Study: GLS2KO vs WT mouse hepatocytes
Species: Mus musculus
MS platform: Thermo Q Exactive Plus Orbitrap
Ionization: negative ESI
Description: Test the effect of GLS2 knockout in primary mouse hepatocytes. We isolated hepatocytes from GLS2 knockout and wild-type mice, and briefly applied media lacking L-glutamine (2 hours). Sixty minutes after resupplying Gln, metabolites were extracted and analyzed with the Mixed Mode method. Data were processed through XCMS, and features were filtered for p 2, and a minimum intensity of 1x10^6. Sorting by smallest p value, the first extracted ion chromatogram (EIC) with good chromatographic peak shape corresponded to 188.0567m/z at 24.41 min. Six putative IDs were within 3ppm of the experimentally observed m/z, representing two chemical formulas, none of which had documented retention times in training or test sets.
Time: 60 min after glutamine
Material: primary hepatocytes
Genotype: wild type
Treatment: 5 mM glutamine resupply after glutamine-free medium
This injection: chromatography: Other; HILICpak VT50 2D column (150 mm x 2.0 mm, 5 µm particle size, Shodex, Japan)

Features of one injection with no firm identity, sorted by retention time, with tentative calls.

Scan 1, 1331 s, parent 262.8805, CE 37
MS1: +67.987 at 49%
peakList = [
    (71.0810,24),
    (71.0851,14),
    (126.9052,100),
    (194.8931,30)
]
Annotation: Reads as inorganic or metal-containing ion. Estimated probability 0.80.

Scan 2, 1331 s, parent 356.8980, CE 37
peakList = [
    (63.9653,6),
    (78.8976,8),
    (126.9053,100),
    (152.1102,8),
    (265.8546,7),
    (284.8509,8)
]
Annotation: Reads as inorganic or metal-containing ion. Estimated probability 0.65.

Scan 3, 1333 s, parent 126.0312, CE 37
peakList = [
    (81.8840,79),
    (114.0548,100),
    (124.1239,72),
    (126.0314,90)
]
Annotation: Tentative composition C4H4N3O2-. Some main peaks are unassigned, so the spectrum may be mixed. The spectrum may be mixed.

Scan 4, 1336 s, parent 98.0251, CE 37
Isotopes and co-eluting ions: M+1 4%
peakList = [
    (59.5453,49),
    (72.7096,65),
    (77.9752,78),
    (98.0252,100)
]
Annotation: Tentative composition C4H4NO2-. A better scan would help confirm this. Some main peaks are unassigned, so the spectrum may be mixed.

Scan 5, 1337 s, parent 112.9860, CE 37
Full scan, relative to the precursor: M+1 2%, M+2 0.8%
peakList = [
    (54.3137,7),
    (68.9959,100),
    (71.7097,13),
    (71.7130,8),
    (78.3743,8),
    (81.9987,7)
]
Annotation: Tentatively Trifluoroacetic acid, O=C(O)C(F)(F)F (C2HF3O2, [M-H]-). Estimated probability 0.69.
Peak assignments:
- 68.9959: CF3- (CO2 lost)
Candidates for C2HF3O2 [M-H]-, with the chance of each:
- Trifluoroacetic acid, O=C(O)C(F)(F)F (69%)
- 2,2-difluoro-2-hydroxyacetyl fluoride, O=C(F)C(O)(F)F (7%)
- 3,3,4-trifluorodioxetane, FC1OOC1(F)F (4%)
- other (20%)

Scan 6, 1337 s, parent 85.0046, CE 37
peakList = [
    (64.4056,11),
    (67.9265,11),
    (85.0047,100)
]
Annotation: The ion is C2HN2O2-. A better scan would help confirm this.

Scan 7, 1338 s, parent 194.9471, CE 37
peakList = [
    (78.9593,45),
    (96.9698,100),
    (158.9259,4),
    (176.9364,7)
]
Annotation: Reads as inorganic or metal-containing ion. Estimated probability 0.80.

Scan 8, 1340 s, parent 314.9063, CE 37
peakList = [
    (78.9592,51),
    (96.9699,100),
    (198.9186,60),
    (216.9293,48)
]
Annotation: Reads as inorganic or metal-containing ion. Estimated probability 0.80.
